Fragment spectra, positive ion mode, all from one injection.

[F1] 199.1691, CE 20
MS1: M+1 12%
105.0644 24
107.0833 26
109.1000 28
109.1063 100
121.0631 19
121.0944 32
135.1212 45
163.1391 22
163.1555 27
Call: Tentative composition C12H23O2+. Much of the strong signal is not assigned to this ion. RT 15 s.

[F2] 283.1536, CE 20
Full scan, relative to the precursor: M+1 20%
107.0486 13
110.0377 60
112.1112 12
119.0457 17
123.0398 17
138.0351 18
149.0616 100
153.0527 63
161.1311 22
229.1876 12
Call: Tentative composition C15H23O5+. Much of the strong signal is not assigned to this ion. RT 29 s.

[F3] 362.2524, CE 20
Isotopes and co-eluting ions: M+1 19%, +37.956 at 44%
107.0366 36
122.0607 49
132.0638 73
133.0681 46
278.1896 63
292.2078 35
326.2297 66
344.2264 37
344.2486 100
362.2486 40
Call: Tentative composition C18H36NO6+. This spectrum alone may not be enough to confirm it. RT 17 s.

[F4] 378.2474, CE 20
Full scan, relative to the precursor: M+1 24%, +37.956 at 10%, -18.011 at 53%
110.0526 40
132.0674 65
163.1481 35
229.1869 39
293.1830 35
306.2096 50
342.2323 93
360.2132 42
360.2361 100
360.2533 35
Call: Neutral losses: H2O to 360.2361. RT 20 s.

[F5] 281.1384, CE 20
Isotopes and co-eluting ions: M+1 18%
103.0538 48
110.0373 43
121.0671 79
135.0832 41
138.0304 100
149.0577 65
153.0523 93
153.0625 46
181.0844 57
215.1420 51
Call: Tentative composition C15H21O5+. Much of the strong signal is not assigned to this ion. RT 25 s.

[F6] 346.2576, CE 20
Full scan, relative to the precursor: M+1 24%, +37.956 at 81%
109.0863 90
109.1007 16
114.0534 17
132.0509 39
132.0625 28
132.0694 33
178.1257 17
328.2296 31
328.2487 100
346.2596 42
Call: Tentative composition C18H36NO5+. This spectrum alone may not be enough to confirm it. Much of the strong signal is not assigned to this ion. RT 17 s.

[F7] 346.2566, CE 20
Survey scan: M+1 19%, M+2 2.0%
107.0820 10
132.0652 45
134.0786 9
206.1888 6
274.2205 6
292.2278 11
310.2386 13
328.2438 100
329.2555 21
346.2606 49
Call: Tentative composition C18H36NO5+. This spectrum alone may not be enough to confirm it. RT 18 s.

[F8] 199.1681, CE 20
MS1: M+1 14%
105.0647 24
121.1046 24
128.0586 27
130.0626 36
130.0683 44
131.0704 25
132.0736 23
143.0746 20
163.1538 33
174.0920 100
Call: Tentative composition C12H23O2+. This scan alone may not settle the call. Much of the strong signal is not assigned to this ion. RT 19 s.

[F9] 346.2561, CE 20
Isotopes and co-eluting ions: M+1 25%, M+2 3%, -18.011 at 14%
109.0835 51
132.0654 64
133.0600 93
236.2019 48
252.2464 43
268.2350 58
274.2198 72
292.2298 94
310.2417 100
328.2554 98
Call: Small ions: 132.0654 C5H10NO3+. RT 25 s.

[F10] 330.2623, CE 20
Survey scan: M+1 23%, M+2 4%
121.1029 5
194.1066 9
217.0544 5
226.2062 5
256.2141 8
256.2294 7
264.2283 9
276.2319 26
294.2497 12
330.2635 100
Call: Neutral losses: 3 H2O to 276.2319. RT 21 s.

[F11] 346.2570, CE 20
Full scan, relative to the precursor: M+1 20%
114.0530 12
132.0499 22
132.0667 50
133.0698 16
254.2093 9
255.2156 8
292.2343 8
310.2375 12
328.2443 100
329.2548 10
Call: Tentative composition C18H36NO5+. This spectrum alone may not be enough to confirm it. RT 22 s.

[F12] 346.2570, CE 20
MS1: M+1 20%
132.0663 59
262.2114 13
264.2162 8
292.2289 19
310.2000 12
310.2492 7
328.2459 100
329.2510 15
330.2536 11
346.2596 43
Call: Tentative composition C18H36NO5+. This spectrum alone may not be enough to confirm it. Estimated probability 0.80. RT 21 s.
Annotated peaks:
  346.2596 C18H36NO5+ (precursor)
  328.2459 C18H34NO4+
  292.2289 C18H30NO2+
  264.2162 C13H30NO4+

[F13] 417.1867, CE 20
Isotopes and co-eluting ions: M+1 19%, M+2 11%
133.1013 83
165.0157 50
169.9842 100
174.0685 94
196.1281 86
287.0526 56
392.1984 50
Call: Tentative composition C23H29O7+. This scan alone may not settle the call. Estimated probability 0.88. RT 20 s.
Annotated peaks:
  287.0526 C15H11O6+
  133.1013 C10H13+

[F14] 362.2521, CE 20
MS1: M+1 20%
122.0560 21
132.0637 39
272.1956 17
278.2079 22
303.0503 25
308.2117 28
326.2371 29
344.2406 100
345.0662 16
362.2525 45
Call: Tentative composition C18H36NO6+. This spectrum alone may not be enough to confirm it. Estimated probability 0.83. RT 23 s.
Possible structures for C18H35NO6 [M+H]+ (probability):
  0.14 O=C(O)CNC(=O)CCCCCCCC(O)C(O)CCCCCCO (in silico)
  0.86 not listed
Annotated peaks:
  362.2525 C18H36NO6+ (precursor)
  344.2406 C18H34NO5+
  132.0637 C5H10NO3+

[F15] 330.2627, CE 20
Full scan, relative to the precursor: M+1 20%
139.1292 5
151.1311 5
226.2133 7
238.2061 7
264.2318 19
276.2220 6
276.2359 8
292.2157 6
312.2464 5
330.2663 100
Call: Tentative composition C18H36NO4+. This spectrum alone may not be enough to confirm it. RT 25 s.

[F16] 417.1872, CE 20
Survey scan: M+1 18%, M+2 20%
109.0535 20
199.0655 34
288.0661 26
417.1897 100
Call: Composition C23H29O7+; not identified further. This scan alone may not settle the call. RT 17 s.

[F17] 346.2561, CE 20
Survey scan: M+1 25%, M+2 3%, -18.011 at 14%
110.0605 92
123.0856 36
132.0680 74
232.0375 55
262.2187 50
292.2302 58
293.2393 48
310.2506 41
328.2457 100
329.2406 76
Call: Neutral losses: H2O to 328.2457. RT 25 s.

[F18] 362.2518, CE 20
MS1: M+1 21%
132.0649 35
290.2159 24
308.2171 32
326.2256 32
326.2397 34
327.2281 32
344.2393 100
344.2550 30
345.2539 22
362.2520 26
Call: Tentative composition C18H36NO6+. This spectrum alone may not be enough to confirm it. Estimated probability 0.79. RT 21 s.
Possible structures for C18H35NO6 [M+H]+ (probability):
  0.14 O=C(O)CNC(=O)CCCCCCCC(O)C(O)CCCCCCO (in silico)
  0.86 not listed
Annotated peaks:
  362.2520 C18H36NO6+ (precursor)
  344.2393 C18H34NO5+
  132.0649 C5H10NO3+

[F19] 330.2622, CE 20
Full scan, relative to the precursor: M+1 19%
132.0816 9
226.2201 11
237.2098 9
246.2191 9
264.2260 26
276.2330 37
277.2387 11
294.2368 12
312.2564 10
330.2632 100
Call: Tentative composition C18H36NO4+. RT 23 s.

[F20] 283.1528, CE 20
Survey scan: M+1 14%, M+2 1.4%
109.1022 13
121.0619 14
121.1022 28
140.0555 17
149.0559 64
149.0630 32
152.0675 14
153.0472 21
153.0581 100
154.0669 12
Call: Small ions: 109.1022 C8H13+. RT 27 s.

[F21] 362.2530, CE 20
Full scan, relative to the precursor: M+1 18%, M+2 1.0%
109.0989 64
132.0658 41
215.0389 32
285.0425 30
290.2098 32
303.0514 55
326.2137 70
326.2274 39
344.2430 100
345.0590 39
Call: Tentative composition C18H36NO6+. This spectrum alone may not be enough to confirm it. Much of the strong signal is not assigned to this ion. RT 25 s.

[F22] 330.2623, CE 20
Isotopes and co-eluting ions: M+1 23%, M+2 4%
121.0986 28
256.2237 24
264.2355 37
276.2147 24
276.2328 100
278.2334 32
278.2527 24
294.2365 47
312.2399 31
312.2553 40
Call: Tentative composition C18H36NO4+. RT 22 s.

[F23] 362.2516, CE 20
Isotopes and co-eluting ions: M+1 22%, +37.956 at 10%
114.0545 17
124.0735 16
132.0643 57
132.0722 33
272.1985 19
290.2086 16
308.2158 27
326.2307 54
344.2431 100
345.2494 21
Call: Tentative composition C18H36NO6+. This spectrum alone may not be enough to confirm it. Estimated probability 0.80. RT 18 s.
Possible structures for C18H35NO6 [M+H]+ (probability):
  0.14 O=C(O)CNC(=O)CCCCCCCC(O)C(O)CCCCCCO (in silico)
  0.86 not listed
Annotated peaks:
  344.2431 C18H34NO5+
  326.2307 C18H32NO4+
  132.0643 C5H10NO3+
  114.0545 C5H8NO2+

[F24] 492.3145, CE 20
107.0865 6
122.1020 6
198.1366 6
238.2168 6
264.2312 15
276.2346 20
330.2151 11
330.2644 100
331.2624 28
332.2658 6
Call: Neutral losses: C6H10O5 to 330.2644. Small ions: 107.0865 C8H11+. RT 24 s.

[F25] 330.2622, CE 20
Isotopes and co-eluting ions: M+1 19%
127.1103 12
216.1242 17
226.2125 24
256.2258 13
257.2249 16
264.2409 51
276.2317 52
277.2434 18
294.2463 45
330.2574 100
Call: Tentative composition C18H36NO4+. RT 24 s.

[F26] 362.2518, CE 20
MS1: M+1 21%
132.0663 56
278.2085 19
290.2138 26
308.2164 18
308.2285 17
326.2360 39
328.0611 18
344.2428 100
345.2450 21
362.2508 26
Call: Tentative composition C18H36NO6+. This spectrum alone may not be enough to confirm it. Estimated probability 0.82. RT 22 s.
Possible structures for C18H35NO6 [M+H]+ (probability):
  0.14 O=C(O)CNC(=O)CCCCCCCC(O)C(O)CCCCCCO (in silico)
  0.86 not listed
Annotated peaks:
  362.2508 C18H36NO6+ (precursor)
  344.2428 C18H34NO5+
  326.2360 C18H32NO4+
  290.2138 C18H28NO2+
  132.0663 C5H10NO3+

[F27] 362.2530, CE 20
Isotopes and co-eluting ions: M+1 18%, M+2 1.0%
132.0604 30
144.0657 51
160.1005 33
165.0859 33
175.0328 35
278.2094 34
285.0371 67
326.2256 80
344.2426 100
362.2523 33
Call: Tentative composition C18H36NO6+. This spectrum alone may not be enough to confirm it. Much of the strong signal is not assigned to this ion. RT 25 s.

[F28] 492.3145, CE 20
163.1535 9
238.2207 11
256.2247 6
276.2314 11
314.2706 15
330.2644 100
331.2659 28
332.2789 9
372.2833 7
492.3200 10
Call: Neutral losses: C6H10O5 to 330.2644. Small ions: 163.1535 C6H19N4O+. RT 23 s.

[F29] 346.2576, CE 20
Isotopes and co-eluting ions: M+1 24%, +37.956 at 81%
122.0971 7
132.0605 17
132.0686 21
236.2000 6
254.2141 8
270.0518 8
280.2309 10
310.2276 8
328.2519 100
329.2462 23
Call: Tentative composition C18H36NO5+. Estimated probability 0.57. RT 18 s.
Possible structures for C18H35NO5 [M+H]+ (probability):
  0.20 Broussonetine C, O=C(CCCO)CCCCCCCCCC1NC(CO)C(O)C1O
  0.07 Broussonetine D, O=C(CCCCO)CCCCCCCCC1NC(CO)C(O)C1O
  0.73 not listed
Annotated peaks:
  328.2519 C18H34NO4+
  254.2141 C15H28NO2+
  236.2000 C15H26NO+
  122.0971 C8H12N+

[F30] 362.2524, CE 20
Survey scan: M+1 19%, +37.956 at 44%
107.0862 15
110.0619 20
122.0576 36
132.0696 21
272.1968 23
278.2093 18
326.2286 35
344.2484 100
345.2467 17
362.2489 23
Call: Tentative composition C18H36NO6+. This spectrum alone may not be enough to confirm it. RT 16 s.

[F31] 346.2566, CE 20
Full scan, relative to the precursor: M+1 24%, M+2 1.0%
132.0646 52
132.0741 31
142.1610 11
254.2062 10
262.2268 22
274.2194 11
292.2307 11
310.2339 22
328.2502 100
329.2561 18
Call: Tentative composition C18H36NO5+. This spectrum alone may not be enough to confirm it. Estimated probability 0.81. RT 24 s.
Annotated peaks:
  328.2502 C18H34NO4+
  274.2194 C18H28NO+

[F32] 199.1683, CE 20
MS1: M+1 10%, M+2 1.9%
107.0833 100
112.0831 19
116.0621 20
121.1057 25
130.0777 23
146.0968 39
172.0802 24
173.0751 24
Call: Tentative composition C12H23O2+. This scan alone may not settle the call. Much of the strong signal is not assigned to this ion. RT 18 s.

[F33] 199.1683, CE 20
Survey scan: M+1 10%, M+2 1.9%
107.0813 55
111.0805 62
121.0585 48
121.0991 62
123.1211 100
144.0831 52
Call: Tentative composition C12H23O2+. Much of the strong signal is not assigned to this ion. RT 17 s.

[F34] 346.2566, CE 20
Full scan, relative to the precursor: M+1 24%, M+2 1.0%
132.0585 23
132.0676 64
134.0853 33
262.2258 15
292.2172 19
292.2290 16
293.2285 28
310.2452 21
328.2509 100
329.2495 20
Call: Tentative composition C18H36NO5+. This spectrum alone may not be enough to confirm it. Much of the strong signal is not assigned to this ion. RT 23 s.

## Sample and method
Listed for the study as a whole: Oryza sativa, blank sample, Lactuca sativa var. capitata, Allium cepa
Mass spectrometer: Waters Xevo G2 Q-Tof
Sample metadata: tissue: leaf, stem; organism: Stevia rebaudiana; growth med: soil (promix and vermiculite)
Data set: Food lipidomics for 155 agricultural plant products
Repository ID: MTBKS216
